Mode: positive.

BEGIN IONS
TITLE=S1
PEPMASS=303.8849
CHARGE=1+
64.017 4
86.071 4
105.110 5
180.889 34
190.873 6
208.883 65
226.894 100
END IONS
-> Likely inorganic or metal-containing ion. (p = 0.80). Retention 33 s.

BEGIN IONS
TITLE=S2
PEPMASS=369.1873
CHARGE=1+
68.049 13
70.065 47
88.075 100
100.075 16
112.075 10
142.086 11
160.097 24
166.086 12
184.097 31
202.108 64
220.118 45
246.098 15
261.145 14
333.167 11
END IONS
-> Ion C14H29N2O9+, likely [M+H]+ of C14H28N2O9; structure open. (p = 0.77). Retention 42 s.
Annotated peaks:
- 333.167 C14H25N2O7+
- 261.145 C11H21N2O5+
- 220.118 C9H18NO5+
- 202.108 C9H16NO4+
- 184.097 C9H14NO3+
- 166.086 C9H12NO2+
- 160.097 C7H14NO3+
- 142.086 C7H12NO2+
- 112.075 C6H10NO+
- 100.075 C5H10NO+
- 88.075 C4H10NO+
- 70.065 C4H8N+
- 68.049 C4H6N+

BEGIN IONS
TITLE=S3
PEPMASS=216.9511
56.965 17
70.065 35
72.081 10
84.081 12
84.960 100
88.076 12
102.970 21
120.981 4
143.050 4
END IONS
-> Likely inorganic or metal-containing ion. A better scan would help confirm this. (p = 0.78). Retention 43 s.

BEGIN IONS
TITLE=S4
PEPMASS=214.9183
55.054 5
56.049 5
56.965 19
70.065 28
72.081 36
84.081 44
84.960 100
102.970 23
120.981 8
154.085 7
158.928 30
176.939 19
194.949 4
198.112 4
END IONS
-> Likely inorganic or metal-containing ion. (p = 0.80). Retention 43 s.

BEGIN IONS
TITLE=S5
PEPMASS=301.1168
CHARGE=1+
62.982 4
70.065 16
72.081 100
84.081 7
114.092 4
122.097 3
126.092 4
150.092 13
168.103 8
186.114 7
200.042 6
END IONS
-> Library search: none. No formula scored well. Fragments with one fitting formula: 84.081 C5H10N+, 72.081 C4H10N+, 70.065 C4H8N+. Possible markers: 70.065 (proline immonium). Retention 44 s.

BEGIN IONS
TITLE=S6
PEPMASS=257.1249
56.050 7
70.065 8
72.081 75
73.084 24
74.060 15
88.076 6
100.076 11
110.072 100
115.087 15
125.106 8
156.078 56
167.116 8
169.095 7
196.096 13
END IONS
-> Best ion formula, uncertain: C10H17N4O4+. Class: Carboxylic acids and derivatives. (p = 0.61). Retention 44 s.
Ranked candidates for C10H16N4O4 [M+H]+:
- 0.44 Thr-His, CC(O)C(N)C(=O)NC(Cc1cnc[nH]1)C(=O)O
- 0.56 none of these
Annotated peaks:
- 115.087 C5H11N2O+
- 110.072 C5H8N3+
- 100.076 C5H10NO+
- 88.076 C4H10NO+
- 74.060 C3H8NO+
- 72.081 C4H10N+
- 70.065 C4H8N+
- 56.050 C3H6N+

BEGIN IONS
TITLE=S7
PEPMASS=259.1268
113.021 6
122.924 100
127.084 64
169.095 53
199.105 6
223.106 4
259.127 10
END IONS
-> Ion C9H20N2NaO5+, likely [M+Na]+ of C9H20N2O5; structure open. (p = 0.73). Retention 45 s.
Annotated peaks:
- 259.127 C9H20N2NaO5+ precursor
- 199.105 C7H16N2NaO3+
- 169.095 C6H14N2NaO2+
- 127.084 C4H12N2NaO+
- 113.021 C3H6NaO3+

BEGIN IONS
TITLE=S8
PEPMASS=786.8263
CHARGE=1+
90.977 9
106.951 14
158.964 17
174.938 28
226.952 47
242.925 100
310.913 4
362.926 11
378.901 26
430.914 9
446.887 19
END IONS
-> Reads as salt cluster ion (C11H7O18F6Na9K+). (p = 0.91). Retention 45 s.

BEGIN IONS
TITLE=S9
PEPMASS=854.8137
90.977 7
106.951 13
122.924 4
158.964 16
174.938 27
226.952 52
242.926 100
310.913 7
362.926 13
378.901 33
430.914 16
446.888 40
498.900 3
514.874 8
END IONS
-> Reads as salt cluster ion (C12H12O24Na12K+). (p = 0.93). Retention 45 s.

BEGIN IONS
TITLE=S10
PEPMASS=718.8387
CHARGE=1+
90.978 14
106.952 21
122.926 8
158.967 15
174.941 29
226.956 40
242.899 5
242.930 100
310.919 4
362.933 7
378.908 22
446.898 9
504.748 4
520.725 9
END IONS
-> Reads as salt cluster ion (C10H10O20Na10K+). A better scan would help confirm this. (p = 0.81). Retention 46 s.

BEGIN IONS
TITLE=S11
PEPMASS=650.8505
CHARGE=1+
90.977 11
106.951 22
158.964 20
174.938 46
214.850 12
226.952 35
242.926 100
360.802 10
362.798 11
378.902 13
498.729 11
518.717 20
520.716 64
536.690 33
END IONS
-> Likely inorganic or metal-containing ion. (p = 0.65). Retention 46 s.

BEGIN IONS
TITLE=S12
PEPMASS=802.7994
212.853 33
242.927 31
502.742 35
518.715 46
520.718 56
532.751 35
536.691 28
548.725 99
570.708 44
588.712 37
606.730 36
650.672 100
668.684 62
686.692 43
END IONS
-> Reads as salt cluster ion (C11H7O18F6Na8K2+). A better scan would help confirm this. (p = 0.91). Retention 46 s.

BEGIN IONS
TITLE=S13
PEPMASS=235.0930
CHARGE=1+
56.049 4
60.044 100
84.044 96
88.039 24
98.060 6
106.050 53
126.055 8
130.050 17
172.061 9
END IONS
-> [M+H]+ of C8H14N2O6; a weak lead is H-glu-ser-oh, NC(CCC(=O)O)C(=O)NC(CO)C(=O)O or something close to it. Class: Carboxylic acids and derivatives. (p = 0.68). Retention 50 s.
Ranked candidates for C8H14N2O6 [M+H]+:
- 0.68 H-glu-ser-oh, NC(CCC(=O)O)C(=O)NC(CO)C(=O)O
- 0.03 NC(CCC(=O)NC(CO)C(=O)O)C(=O)O
- 0.29 none of these
Annotated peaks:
- 172.061 C7H10NO4+
- 130.050 C5H8NO3+
- 126.055 C6H8NO2+
- 106.050 C3H8NO3+
- 98.060 C5H8NO+
- 88.039 C3H6NO2+
- 84.044 C4H6NO+
- 60.044 C2H6NO+
- 56.049 C3H6N+

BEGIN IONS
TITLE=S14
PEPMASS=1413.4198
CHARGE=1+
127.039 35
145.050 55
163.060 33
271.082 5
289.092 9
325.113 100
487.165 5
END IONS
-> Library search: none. No formula scored well. Fragments with one fitting formula: 163.060 C6H11O5+, 145.050 C6H9O4+, 127.039 C6H7O3+. Possible markers: 163.060 (hexose oxonium). Retention 50 s.

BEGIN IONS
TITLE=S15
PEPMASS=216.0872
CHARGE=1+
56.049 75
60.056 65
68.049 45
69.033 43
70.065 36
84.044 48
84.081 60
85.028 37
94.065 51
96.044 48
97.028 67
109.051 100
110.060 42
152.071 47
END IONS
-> Ion C9H14NO5+, likely [M+H]+ of C9H13NO5; structure open. A better scan would help confirm this. (p = 0.78). Retention 51 s.
Annotated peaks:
- 152.071 C8H10NO2+
- 110.060 C6H8NO+
- 97.028 C5H5O2+
- 96.044 C5H6NO+
- 94.065 C6H8N+
- 85.028 C4H5O2+
- 84.081 C5H10N+
- 84.044 C4H6NO+
- 70.065 C4H8N+
- 69.033 C4H5O+
- 68.049 C4H6N+
- 56.049 C3H6N+

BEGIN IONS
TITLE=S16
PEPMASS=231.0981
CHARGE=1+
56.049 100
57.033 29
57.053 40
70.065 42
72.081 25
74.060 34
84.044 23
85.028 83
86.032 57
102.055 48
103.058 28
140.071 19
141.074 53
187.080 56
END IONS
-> Ion C9H15N2O5+, likely [M+H]+ of C9H14N2O5; structure open. (p = 0.81). Retention 51 s.
Ranked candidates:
- 0.13 gamma-glutamylthreonine, CC(O)C(NC(=O)CCC(N)C(=O)O)C(=O)O as [M+H-H2O]+
- 0.09 1-(gamma-Glutamylamino)cyclopropanecarboxylic acid, NC(CCC(=O)NC1(C(=O)O)CC1)C(=O)O as [M+H]+
- 0.08 CC(OC(=O)C1CCC(=O)N1)C(N)C(=O)O as [M+H]+
- 0.70 none of these
Annotated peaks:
- 140.071 C7H10NO2+
- 102.055 C4H8NO2+
- 85.028 C4H5O2+
- 84.044 C4H6NO+
- 74.060 C3H8NO+
- 72.081 C4H10N+
- 70.065 C4H8N+
- 57.033 C3H5O+
- 56.049 C3H6N+

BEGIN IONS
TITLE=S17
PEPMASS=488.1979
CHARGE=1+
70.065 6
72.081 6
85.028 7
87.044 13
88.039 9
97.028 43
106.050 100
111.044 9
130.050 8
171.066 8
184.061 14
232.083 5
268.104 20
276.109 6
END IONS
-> Best ion formula, uncertain: C18H34NO14+. (p = 0.50). Retention 52 s.
Annotated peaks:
- 184.061 C8H10NO4+
- 171.066 C8H11O4+
- 111.044 C6H7O2+
- 97.028 C5H5O2+
- 87.044 C4H7O2+
- 85.028 C4H5O2+

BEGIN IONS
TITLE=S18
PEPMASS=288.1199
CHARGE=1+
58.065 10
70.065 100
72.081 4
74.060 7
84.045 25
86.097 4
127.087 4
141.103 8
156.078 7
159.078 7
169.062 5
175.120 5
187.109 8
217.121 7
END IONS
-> Best ion formula, uncertain: C11H18N3O6+. (p = 0.63). Retention 52 s.
Annotated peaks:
- 127.087 C6H11N2O+
- 86.097 C5H12N+
- 84.045 C4H6NO+
- 74.060 C3H8NO+
- 72.081 C4H10N+
- 70.065 C4H8N+
- 58.065 C3H8N+

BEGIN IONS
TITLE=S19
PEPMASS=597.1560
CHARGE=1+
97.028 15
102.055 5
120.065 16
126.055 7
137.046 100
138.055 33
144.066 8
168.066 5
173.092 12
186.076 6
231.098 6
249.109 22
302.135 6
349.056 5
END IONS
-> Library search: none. Ranked ion formulas (unconfirmed): C19H30N6O14P+ 0.09. Fragments with one fitting formula: 173.092 C7H13N2O3+, 144.066 C6H10NO3+, 138.055 C7H8NO2+, 137.046 C5H5N4O+, 126.055 C6H8NO2+, 120.065 C4H10NO3+, 97.028 C5H5O2+. Retention 52 s.

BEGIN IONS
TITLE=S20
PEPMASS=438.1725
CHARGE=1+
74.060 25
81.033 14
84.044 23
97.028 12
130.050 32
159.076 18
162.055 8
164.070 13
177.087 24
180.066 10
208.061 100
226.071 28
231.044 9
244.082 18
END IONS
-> Ion C16H28N3O11+, likely [M+H]+ of C16H27N3O11; structure open. (p = 0.77). Retention 53 s.
Annotated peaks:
- 244.082 C10H14NO6+
- 226.071 C10H12NO5+
- 208.061 C10H10NO4+
- 180.066 C9H10NO3+
- 177.087 C6H13N2O4+
- 164.070 C9H10NO2+
- 162.055 C9H8NO2+
- 159.076 C6H11N2O3+
- 130.050 C5H8NO3+
- 97.028 C5H5O2+
- 84.044 C4H6NO+
- 81.033 C5H5O+
- 74.060 C3H8NO+

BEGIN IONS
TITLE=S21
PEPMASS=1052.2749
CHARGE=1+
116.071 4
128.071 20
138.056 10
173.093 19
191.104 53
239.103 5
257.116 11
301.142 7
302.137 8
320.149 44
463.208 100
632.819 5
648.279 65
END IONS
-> [M+H]+ of C35H55N7O26P2; a weak lead is CC(=O)NC1C(OP(=O)(O)OP(=O)(O)OCC2OC(n3ccc(O)nc3=O)C(O)C2O)OC(CO)C(O)C1OC(C)C(=O)NC(C)C(=O)NC(CCC(=O)NC(CCCC(N)C(=O)O)C(=O)O)C(=O)O or something close to it. (p = 0.52). Retention 55 s.
Ranked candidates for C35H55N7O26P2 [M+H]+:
- 0.40 CC(=O)NC1C(OP(=O)(O)OP(=O)(O)OCC2OC(n3ccc(O)nc3=O)C(O)C2O)OC(CO)C(O)C1OC(C)C(=O)NC(C)C(=O)NC(CCC(=O)NC(CCCC(N)C(=O)O)C(=O)O)C(=O)O
- 0.60 none of these
Annotated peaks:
- 239.103 C11H15N2O4+
- 191.104 C8H11N6+
- 138.056 C7H8NO2+
- 128.071 C6H10NO2+
- 116.071 C5H10NO2+

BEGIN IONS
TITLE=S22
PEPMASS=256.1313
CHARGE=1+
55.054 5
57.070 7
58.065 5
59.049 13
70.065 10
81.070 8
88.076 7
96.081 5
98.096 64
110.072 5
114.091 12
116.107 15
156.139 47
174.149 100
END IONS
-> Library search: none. Ranked ion formulas (unconfirmed): C11H23KNO3+ 0.17. Fragments with one fitting formula: 174.149 C9H20NO2+, 156.139 C9H18NO+, 116.107 C6H14NO+, 114.091 C6H12NO+, 98.096 C6H12N+, 88.076 C4H10NO+, 81.070 C6H9+, 70.065 C4H8N+, 59.049 C3H7O+, 58.065 C3H8N+, 57.070 C4H9+, 55.054 C4H7+. Retention 56 s.

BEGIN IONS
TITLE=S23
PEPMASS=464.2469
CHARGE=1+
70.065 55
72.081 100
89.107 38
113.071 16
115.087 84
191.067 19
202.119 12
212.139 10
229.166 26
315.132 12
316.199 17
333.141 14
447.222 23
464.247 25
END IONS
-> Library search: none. No formula scored well. Fragments with one fitting formula: 115.087 C5H11N2O+, 113.071 C5H9N2O+, 89.107 C4H13N2+, 72.081 C4H10N+, 70.065 C4H8N+. Possible markers: 70.065 (proline immonium). Retention 57 s.

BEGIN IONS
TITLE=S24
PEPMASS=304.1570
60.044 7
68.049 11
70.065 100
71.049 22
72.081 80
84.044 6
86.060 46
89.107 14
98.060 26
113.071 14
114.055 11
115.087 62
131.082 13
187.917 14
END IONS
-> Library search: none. No formula scored well. Fragments with one fitting formula: 114.055 C5H8NO2+, 98.060 C5H8NO+, 89.107 C4H13N2+, 86.060 C4H8NO+, 84.044 C4H6NO+, 72.081 C4H10N+, 71.049 C4H7O+, 70.065 C4H8N+, 68.049 C4H6N+, 60.044 C2H6NO+. Possible markers: 70.065 (proline immonium). Retention 57 s.

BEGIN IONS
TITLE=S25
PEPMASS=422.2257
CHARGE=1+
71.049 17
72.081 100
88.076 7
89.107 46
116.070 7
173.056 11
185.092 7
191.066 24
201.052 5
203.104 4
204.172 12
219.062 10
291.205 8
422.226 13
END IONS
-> Ion C16H32N5O8+, likely [M+H]+ of C16H31N5O8; structure open. (p = 0.84). Retention 59 s.
Annotated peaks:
- 422.226 C16H32N5O8+ precursor
- 219.062 C7H11N2O6+
- 191.066 C6H11N2O5+
- 185.092 C8H13N2O3+
- 173.056 C6H9N2O4+
- 116.070 C5H10NO2+
- 89.107 C4H13N2+
- 88.076 C4H10NO+
- 72.081 C4H10N+
- 71.049 C4H7O+

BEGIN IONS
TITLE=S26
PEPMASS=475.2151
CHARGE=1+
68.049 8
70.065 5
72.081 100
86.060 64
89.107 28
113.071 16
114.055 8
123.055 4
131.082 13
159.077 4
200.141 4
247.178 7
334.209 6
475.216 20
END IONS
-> Best ion formula, uncertain: C18H31N6O9+. (p = 0.53). Retention 59 s.
Annotated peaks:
- 475.216 C18H31N6O9+ precursor
- 334.209 C13H28N5O5+
- 131.082 C5H11N2O2+
- 114.055 C5H8NO2+
- 113.071 C5H9N2O+
- 89.107 C4H13N2+
- 86.060 C4H8NO+
- 72.081 C4H10N+
- 70.065 C4H8N+
- 68.049 C4H6N+

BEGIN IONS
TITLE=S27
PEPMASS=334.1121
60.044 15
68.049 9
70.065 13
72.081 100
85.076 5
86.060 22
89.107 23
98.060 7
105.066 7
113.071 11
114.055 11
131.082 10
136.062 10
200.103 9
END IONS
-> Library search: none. No formula scored well. Fragments with one fitting formula: 131.082 C5H11N2O2+, 114.055 C5H8NO2+, 113.071 C5H9N2O+, 105.066 C3H9N2O2+, 98.060 C5H8NO+, 89.107 C4H13N2+, 86.060 C4H8NO+, 85.076 C4H9N2+, 72.081 C4H10N+, 70.065 C4H8N+, 68.049 C4H6N+, 60.044 C2H6NO+. Retention 60 s.

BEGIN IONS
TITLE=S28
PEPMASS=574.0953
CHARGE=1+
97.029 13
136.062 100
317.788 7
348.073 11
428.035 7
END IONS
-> Ion C16H26N5O14P2+, likely [M+H]+ of C16H25N5O14P2; structure open. Class: Purine nucleotides. (p = 1.00). Retention 61 s.
Ranked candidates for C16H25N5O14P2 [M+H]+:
- 0.17 CC1OC(OP(=O)(O)OP(=O)(O)OCC2OC(n3cnc4c(N)ncnc43)C(O)C2O)C(O)C(O)C1O
- 0.04 CC(OP(=O)(OCC1OC(n2cnc3c(N)ncnc32)C(O)C1O)OP(=O)(O)O)C(O)C(O)C(O)C=O
- 0.79 none of these
Annotated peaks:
- 136.062 C5H6N5+
- 97.029 C5H5O2+

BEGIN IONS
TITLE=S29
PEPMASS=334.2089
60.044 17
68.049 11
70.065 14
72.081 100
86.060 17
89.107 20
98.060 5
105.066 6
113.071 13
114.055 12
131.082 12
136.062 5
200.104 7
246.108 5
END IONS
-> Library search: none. No formula scored well. Fragments with one fitting formula: 131.082 C5H11N2O2+, 114.055 C5H8NO2+, 113.071 C5H9N2O+, 105.066 C3H9N2O2+, 89.107 C4H13N2+, 86.060 C4H8NO+, 72.081 C4H10N+, 70.065 C4H8N+, 68.049 C4H6N+, 60.044 C2H6NO+. Retention 63 s.

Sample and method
Species: Burkholderia
Mass spectrometer: Orbitrap ID-X
Study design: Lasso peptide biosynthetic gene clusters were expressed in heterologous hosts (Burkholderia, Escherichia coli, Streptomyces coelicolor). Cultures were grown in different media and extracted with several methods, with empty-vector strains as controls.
Method: Orbitrap ID-X LC-MS/MS
Extract: methanol pellet extraction
Medium: M9
Dataset: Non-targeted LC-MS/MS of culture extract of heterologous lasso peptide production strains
